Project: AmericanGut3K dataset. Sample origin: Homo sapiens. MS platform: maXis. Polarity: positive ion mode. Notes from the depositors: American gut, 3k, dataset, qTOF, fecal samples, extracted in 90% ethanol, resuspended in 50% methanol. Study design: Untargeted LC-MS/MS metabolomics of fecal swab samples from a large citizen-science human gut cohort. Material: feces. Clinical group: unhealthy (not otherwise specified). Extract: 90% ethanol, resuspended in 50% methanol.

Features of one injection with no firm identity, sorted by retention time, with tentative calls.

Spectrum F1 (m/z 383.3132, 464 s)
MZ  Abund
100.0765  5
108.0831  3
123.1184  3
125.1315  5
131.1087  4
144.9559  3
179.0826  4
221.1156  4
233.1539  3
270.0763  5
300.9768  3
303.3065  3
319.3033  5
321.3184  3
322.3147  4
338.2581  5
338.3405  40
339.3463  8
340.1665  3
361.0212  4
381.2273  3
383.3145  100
Ion formula probably C21H44NaO4+. Another ion of the same compound would help confirm this.

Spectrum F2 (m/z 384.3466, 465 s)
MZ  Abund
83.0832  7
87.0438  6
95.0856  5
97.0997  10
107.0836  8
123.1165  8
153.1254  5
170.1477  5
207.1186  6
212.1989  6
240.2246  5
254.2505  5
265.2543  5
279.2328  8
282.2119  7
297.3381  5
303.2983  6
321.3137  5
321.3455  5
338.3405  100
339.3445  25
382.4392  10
Likely formula C23H45NO3 ([M+H]+, ion C23H46NO3+).
Annotated peaks: 338.3405: C22H44NO+ (loss of CH2O2); 321.3137: C22H41O+ (loss of CH5NO2); 123.1165: C9H15+; 95.0856: C7H11+; 87.0438: C4H7O2+

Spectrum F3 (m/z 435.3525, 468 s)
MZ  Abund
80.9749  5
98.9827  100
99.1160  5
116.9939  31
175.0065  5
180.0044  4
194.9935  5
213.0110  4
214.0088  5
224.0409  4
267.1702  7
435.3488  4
Ion formula probably C24H48N2NaO3+. A better scan would help confirm this.

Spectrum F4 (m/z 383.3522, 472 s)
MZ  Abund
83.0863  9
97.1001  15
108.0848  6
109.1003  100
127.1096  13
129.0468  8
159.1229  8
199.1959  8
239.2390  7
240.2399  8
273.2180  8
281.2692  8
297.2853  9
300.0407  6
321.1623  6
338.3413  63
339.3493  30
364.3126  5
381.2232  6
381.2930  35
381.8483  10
The ion is C24H47O3+. A better scan would help confirm this.

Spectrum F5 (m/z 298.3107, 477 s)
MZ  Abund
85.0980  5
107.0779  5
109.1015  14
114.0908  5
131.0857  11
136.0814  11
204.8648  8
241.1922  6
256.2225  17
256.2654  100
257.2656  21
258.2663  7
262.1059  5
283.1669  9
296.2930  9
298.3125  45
The ion is C19H40NO+.

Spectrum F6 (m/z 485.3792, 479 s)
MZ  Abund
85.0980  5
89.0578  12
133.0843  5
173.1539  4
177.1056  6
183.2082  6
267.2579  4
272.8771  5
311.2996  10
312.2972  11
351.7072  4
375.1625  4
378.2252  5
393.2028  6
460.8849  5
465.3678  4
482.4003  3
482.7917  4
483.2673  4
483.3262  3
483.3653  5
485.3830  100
Ion formula probably C26H54NaO6+. Another ion of the same compound would help confirm this.

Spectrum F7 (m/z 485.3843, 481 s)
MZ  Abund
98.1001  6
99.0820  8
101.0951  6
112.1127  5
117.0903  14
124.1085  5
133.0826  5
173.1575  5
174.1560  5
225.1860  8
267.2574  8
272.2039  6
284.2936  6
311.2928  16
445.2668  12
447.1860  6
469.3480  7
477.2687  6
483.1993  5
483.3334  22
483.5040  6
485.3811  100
Ion formula probably C28H53O6+. A better scan would help confirm this.

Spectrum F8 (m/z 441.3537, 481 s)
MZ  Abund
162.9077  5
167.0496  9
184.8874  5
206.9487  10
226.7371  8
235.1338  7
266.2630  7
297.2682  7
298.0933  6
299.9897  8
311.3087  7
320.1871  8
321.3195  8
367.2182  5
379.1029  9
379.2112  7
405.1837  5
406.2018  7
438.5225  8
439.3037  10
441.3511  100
Ion formula probably C24H50NaO5+. Another ion of the same compound would help confirm this.

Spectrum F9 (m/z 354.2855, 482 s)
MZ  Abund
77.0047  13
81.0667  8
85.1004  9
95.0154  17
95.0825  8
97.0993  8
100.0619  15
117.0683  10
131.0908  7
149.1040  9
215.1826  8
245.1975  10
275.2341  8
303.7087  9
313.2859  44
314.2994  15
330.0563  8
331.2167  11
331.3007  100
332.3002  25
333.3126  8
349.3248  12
Ion formula probably C17H40NO6+. The call may need more than this one scan. Some main peaks are unassigned, so the spectrum may be mixed.

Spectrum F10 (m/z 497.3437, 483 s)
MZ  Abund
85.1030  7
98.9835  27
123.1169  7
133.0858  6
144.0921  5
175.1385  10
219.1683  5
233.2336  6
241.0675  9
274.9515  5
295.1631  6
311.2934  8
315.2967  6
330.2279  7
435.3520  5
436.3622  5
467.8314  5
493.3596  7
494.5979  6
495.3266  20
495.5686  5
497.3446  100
Ion formula probably C28H49O7+. A better scan would help confirm this.

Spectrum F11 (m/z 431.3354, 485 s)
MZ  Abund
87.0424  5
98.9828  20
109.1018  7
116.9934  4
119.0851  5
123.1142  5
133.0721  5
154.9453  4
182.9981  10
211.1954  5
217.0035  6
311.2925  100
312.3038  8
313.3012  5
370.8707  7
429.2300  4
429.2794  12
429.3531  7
Ion formula probably C24H47O6+. A better scan would help confirm this.
Annotated peaks: 311.2925: C20H39O2+; 119.0851: C9H11+; 109.1018: C8H13+

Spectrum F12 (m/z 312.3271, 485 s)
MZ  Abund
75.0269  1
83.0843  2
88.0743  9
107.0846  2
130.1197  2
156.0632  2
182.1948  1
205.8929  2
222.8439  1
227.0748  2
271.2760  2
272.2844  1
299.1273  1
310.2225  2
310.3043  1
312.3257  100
The ion is C20H42NO+. A better scan would help confirm this.

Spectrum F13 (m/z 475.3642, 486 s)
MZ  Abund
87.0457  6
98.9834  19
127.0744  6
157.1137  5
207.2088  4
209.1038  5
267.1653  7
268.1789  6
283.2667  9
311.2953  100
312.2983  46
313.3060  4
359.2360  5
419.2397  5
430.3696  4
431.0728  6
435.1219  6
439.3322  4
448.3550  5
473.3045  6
Ion formula probably C26H51O7+. A better scan would help confirm this.
Annotated peaks: 311.2953: C20H39O2+; 127.0744: C7H11O2+

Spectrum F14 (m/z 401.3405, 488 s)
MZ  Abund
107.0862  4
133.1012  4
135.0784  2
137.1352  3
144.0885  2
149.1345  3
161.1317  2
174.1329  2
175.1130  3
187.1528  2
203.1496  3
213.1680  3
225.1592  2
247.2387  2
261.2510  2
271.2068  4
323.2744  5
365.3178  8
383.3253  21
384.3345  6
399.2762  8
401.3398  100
The ion is C27H45O2+.

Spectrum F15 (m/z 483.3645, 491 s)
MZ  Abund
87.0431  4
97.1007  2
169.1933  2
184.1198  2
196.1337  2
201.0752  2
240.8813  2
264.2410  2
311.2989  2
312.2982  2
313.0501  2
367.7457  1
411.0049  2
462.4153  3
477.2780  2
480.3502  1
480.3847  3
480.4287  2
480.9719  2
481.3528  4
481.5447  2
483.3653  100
Ion formula probably C26H52NaO6+. A better scan would help confirm this.

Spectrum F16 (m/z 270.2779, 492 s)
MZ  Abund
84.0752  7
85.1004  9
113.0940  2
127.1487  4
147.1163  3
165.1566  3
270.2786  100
The ion is C17H36NO+. A better scan would help confirm this.

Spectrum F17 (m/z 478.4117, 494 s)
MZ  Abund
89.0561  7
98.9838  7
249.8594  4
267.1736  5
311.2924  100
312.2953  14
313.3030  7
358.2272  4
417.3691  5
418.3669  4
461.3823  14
The ion is C26H56NO6+. Some main peaks are unassigned, so the spectrum may be mixed.

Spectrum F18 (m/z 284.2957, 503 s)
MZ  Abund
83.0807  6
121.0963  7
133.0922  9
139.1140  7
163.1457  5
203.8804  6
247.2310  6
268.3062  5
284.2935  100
Ion formula probably C18H38NO+.

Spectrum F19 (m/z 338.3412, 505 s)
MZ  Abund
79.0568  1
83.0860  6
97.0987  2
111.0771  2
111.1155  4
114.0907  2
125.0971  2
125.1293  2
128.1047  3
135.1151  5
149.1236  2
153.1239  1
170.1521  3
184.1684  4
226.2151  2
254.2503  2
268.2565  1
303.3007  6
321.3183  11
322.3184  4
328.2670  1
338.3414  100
The ion is C22H44NO+. A better scan would help confirm this.

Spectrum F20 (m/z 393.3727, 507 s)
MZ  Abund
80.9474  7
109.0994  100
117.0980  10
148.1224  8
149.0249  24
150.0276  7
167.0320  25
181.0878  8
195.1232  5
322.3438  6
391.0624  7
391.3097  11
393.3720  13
Ion formula probably C26H49O2+. A better scan would help confirm this. Some main peaks are unassigned, so the spectrum may be mixed.

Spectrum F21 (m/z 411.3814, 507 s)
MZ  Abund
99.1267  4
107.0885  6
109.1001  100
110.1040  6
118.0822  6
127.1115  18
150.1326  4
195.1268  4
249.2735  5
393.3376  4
The ion is C26H51O3+. A better scan would help confirm this.
Ranked candidates for C26H50O3 [M+H]+: 4-(oxolan-2-yl)butan-2-yl octadecanoate, CCCCCCCCCCCCCCCCCC(=O)OC(C)CCC1CCCO1, p=11%; octyl (Z,12R)-12-hydroxyoctadec-9-enoate, CCCCCCCCOC(=O)CCCCCCCC=CCC(O)CCCCCC, p=3%; not listed, p=86%
Annotated peaks: 127.1115: C8H15O+; 109.1001: C8H13+

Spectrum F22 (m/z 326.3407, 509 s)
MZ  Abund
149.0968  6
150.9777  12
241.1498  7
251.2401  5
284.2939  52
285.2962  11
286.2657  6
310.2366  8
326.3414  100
Ion formula probably C21H44NO+.
Ranked candidates for C21H43NO [M+H]+: N-propan-2-yloctadecanamide, CCCCCCCCCCCCCCCCCC(=O)NC(C)C, p=13%; 16-methyl-N-propan-2-ylheptadecanamide, CC(C)CCCCCCCCCCCCCCC(=O)NC(C)C, p=6%; not listed, p=81%
Annotated peaks: 326.3414: precursor; 284.2939: C18H38NO+ (loss of C3H6)
